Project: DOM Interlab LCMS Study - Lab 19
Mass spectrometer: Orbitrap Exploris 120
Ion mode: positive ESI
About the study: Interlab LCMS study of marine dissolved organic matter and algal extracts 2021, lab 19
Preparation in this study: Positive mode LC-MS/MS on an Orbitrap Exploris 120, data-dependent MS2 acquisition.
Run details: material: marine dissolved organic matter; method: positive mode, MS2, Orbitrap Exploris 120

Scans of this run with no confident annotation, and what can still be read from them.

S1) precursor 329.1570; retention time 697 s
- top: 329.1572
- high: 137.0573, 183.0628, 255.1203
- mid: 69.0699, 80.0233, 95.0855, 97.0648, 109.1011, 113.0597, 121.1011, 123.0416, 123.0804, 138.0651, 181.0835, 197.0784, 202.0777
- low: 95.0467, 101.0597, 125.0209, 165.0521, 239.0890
Ion C14H26NaO7+, likely [M+Na]+ of C14H26O7; structure open. Estimated probability 0.79.
Peaks:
  69.0699 = C5H9+
  95.0467 = C4H8NaO+
  95.0855 = C7H11+
  97.0648 = C6H9O+
  101.0597 = C5H9O2+
  109.1011 = C8H13+
  113.0597 = C6H9O2+
  123.0416 = C5H8NaO2+
  125.0209 = C4H6NaO3+
  137.0573 = C6H10NaO2+ loss of C8H16O5
  165.0521 = C7H10NaO3+ loss of C7H16O4
  181.0835 = C8H14NaO3+ loss of C6H12O4
  183.0628 = C7H12NaO4+ loss of C7H14O3
  197.0784 = C8H14NaO4+ loss of C6H12O3
  239.0890 = C10H16NaO5+ loss of C4H10O2
  255.1203 = C11H20NaO5+ loss of C3H6O2
  329.1572 = C14H26NaO7+ precursor

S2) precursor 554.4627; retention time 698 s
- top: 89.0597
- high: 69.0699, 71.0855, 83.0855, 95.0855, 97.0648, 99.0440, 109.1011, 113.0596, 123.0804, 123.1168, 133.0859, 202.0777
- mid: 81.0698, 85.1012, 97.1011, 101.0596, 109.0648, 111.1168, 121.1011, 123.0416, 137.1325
Tentative composition C29H64NO8+. The call may need more than this one scan. Estimated probability 0.73.
Peaks:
  69.0699 = C5H9+
  71.0855 = C5H11+
  81.0698 = C6H9+
  83.0855 = C6H11+
  85.1012 = C6H13+
  95.0855 = C7H11+
  97.0648 = C6H9O+
  97.1011 = C7H13+
  99.0440 = C5H7O2+
  101.0596 = C5H9O2+
  109.0648 = C7H9O+
  109.1011 = C8H13+
  111.1168 = C8H15+
  113.0596 = C6H9O2+
  123.1168 = C9H15+
  137.1325 = C10H17+
Possible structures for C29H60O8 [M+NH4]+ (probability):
  CCCCCCCCCCOCC(C)OCC(C)OCC(C)OCC(C)OCC(C)OCCOCCO (in silico), p=14%
  none of these, p=86%

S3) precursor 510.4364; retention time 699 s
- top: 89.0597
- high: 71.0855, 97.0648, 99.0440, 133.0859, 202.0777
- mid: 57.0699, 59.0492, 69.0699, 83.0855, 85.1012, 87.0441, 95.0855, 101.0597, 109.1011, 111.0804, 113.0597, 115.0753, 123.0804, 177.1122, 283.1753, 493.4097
Tentative composition C27H60NO7+. Estimated probability 0.58.
Peaks:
  57.0699 = C4H9+
  59.0492 = C3H7O+
  69.0699 = C5H9+
  71.0855 = C5H11+
  83.0855 = C6H11+
  85.1012 = C6H13+
  87.0441 = C4H7O2+
  95.0855 = C7H11+
  97.0648 = C6H9O+
  99.0440 = C5H7O2+
  101.0597 = C5H9O2+
  109.1011 = C8H13+
  111.0804 = C7H11O+
  113.0597 = C6H9O2+
  115.0753 = C6H11O2+
  283.1753 = C12H27O7+
  493.4097 = C27H57O7+ loss of NH3
Possible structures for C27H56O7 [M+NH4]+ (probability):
  CCCCCCCCCCCCCCCOCCOCCOCCOCCOCCOCCO, p=20%
  none of these, p=80%
